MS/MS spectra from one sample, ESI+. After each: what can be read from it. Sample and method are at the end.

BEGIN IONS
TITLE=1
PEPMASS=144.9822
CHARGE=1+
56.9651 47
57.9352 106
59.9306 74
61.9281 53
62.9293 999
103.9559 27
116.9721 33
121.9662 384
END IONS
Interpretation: Reads as inorganic or metal-containing ion. Confidence 0.80. Eluted at 12.6 min.

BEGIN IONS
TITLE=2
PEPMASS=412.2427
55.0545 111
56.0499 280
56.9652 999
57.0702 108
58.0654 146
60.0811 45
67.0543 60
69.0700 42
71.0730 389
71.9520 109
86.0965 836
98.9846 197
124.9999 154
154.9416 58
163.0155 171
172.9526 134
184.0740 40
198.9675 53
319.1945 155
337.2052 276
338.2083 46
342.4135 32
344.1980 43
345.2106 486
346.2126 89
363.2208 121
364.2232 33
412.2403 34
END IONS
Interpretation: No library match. Formula: undetermined. Low-mass fragments fit 86.0965 C5H12N+, 67.0543 C5H7+, 58.0654 C3H8N+, 57.0702 C4H9+, 56.0499 C3H6N+, 55.0545 C4H7+. Eluted at 12.6 min.

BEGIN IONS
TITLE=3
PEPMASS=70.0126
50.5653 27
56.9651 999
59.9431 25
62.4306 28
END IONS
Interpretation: Reads as inorganic or metal-containing ion. This scan alone may not settle the call. Confidence 0.78. Eluted at 12.6 min.

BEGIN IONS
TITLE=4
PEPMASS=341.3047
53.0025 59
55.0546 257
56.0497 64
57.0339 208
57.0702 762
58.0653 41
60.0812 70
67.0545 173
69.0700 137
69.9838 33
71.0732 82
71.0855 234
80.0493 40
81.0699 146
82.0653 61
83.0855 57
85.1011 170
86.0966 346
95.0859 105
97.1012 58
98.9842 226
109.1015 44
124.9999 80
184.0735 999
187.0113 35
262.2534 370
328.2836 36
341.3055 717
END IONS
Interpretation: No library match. Formula: undetermined. Low-mass fragments fit 97.1012 C7H13+, 95.0859 C7H11+, 86.0966 C5H12N+, 85.1011 C6H13+, 83.0855 C6H11+, 82.0653 C5H8N+, 81.0699 C6H9+, 71.0855 C5H11+, 69.0700 C5H9+, 67.0545 C5H7+, 60.0812 C3H10N+, 57.0702 C4H9+, 57.0339 C3H5O+, 56.0497 C3H6N+, 55.0546 C4H7+. Eluted at 12.6 min.

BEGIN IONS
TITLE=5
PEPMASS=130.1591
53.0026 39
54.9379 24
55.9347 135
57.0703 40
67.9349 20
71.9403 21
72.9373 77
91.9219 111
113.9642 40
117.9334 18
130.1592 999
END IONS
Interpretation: Best ion formula, uncertain: C8H20N+. Eluted at 12.6 min.

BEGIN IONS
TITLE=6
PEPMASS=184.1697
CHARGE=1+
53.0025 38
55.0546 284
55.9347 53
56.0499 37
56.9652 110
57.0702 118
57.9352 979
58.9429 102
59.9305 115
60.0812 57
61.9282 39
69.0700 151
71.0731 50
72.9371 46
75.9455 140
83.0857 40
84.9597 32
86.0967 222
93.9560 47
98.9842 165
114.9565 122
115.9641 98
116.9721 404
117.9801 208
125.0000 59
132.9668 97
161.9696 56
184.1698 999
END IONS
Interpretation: Best ion formula, uncertain: C11H22NO+. Much of the strong signal is not assigned to this ion. Eluted at 12.6 min.

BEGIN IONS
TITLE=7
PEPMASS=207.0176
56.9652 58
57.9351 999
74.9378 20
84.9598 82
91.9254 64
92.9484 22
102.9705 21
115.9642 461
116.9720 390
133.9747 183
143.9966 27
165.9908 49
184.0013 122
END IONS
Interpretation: Reads as inorganic or metal-containing ion. Confidence 0.80. Eluted at 12.6 min.

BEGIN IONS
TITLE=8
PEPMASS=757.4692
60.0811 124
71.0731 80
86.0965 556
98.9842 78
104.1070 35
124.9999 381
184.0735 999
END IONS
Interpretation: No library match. Formula: undetermined. Low-mass fragments fit 86.0965 C5H12N+, 60.0811 C3H10N+. Eluted at 12.6 min.

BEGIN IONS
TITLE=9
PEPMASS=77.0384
50.0156 505 C4H2+•
51.0234 999 C4H3+ loss of C2H2
52.0268 37
53.0026 65
53.0391 153
53.7537 25
65.0023 32
66.9459 24
67.5102 30
77.0386 71 C6H5+ (precursor)
END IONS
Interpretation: Best ion formula, uncertain: C6H5+. Confidence 0.67. Eluted at 12.6 min.

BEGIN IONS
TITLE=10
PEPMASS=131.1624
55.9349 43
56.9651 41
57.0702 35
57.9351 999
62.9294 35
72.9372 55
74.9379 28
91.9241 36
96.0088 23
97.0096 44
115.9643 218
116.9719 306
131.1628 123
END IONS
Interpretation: Reads as inorganic or metal-containing ion. Confidence 0.80. Eluted at 12.6 min.

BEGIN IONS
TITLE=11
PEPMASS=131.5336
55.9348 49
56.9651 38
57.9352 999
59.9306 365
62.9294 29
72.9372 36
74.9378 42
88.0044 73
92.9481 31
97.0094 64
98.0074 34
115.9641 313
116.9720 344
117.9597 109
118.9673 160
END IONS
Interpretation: Reads as inorganic or metal-containing ion. Confidence 0.80. Eluted at 12.6 min.

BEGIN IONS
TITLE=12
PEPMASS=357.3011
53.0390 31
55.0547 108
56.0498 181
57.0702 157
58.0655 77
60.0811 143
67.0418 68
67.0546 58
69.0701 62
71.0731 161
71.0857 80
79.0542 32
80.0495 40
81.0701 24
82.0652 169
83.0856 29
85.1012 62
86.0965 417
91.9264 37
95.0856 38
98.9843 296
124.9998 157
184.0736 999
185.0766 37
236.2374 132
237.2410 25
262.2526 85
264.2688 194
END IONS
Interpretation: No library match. Tentative formulas, best first: C22H37N4+ 0.18. Low-mass fragments fit 86.0965 C5H12N+, 85.1012 C6H13+, 82.0652 C5H8N+, 71.0857 C5H11+, 69.0701 C5H9+, 67.0546 C5H7+, 60.0811 C3H10N+, 58.0655 C3H8N+, 57.0702 C4H9+, 56.0498 C3H6N+, 55.0547 C4H7+. Eluted at 12.6 min.

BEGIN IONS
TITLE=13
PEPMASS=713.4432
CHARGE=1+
55.0789 42
83.0104 54 C2H4NaO2+
85.8789 53
111.0417 106 C4H8NaO2+
155.0689 67 C6H12NaO3+
171.0624 51 C6H12NaO4+
344.3562 52
351.7221 51
583.1960 59
713.4449 999 C36H66NaO12+ (precursor)
END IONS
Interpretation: [M+Na]+ of C36H66O12; best candidate, uncertain: Octoxynol-11, CC(C)(C)CC(C)(C)c1ccc(OCCOCCOCCOCCOCCOCCOCCOCCOCCOCCOCCO)cc1. This ion alone may not settle the call. Confidence 0.52. Eluted at 12.6 min.

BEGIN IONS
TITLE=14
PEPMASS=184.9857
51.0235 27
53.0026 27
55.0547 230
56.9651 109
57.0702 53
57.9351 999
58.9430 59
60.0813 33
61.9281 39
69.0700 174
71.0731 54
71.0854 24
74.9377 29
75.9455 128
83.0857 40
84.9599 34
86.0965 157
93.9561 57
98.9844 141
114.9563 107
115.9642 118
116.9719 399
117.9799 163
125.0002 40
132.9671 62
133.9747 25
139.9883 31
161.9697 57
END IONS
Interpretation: Reads as inorganic or metal-containing ion. Confidence 0.80. Eluted at 12.6 min.

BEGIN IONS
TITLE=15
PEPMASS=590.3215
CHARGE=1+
56.0499 33
56.9652 49
58.0655 20
60.0811 133 C3H10N+
67.0543 33
71.0731 139
79.0544 27
86.0964 264 C5H12N+
91.0544 40
104.1071 999 C5H14NO+
105.1104 36
146.9818 74 C2H5NaO4P+
407.2547 21
478.3293 23
531.2487 171 C27H41NaO7P+ loss of C3H9N
532.2516 34
590.3221 280 C30H50NNaO7P+ (precursor)
END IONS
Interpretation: Tentatively the lipid LPC 22:6 (C30H50NO7P, [M+Na]+). Confidence 0.68. Eluted at 12.7 min.

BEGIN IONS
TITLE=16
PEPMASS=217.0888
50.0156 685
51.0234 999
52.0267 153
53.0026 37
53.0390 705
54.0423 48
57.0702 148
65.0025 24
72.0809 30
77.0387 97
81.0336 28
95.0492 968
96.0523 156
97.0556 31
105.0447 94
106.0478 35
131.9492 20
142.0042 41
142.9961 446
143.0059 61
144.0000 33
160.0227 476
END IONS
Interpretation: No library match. Tentative formulas, best first: C10H17O3S+ 0.32. Low-mass fragments fit 95.0492 C6H7O+, 57.0702 C4H9+, 53.0390 C4H5+, 51.0234 C4H3+. Eluted at 12.7 min.

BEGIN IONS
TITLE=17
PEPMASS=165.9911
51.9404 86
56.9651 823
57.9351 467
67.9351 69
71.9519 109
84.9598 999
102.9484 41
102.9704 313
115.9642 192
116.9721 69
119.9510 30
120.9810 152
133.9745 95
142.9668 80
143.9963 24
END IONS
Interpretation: Reads as inorganic or metal-containing ion. Confidence 0.80. Eluted at 12.7 min.

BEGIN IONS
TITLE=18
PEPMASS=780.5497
55.0546 132 C4H7+
56.0498 45 C3H6N+
57.0702 132 C4H9+
60.0811 101 C3H10N+
67.0544 288 C5H7+
69.0702 62 C5H9+
71.0730 237
71.0856 48 C5H11+
79.0543 55 C6H7+
81.0700 179 C6H9+
86.0964 999 C5H12N+
87.0998 31
91.0543 38
93.0699 39
95.0855 89 C7H11+
98.9844 60 H4O4P+
124.9998 306 C2H6O4P+
146.9817 268
184.0734 826 C5H15NO4P+
185.0767 20
597.4850 102
721.4786 67 C41H70O8P+ loss of C3H9N
780.5505 309 C44H79NO8P+ (precursor)
END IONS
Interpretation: Tentatively the lipid PC 36:5 (C44H78NO8P, [M+H]+). Confidence 0.69. Eluted at 12.7 min.

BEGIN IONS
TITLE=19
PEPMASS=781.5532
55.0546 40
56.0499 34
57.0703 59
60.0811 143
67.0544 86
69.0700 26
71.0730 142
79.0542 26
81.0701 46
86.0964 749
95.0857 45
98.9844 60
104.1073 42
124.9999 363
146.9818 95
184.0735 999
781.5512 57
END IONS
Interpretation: Best ion formula, uncertain: C42H80NNaO8P+. What was isolated is the M+1 isotope of that ion. Confidence 0.54. Eluted at 12.7 min.

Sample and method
Organism or sample type: Homo sapiens
Acquired on: Q Exactive
Material: plasma
Clinical group: first episode psychosis
Title: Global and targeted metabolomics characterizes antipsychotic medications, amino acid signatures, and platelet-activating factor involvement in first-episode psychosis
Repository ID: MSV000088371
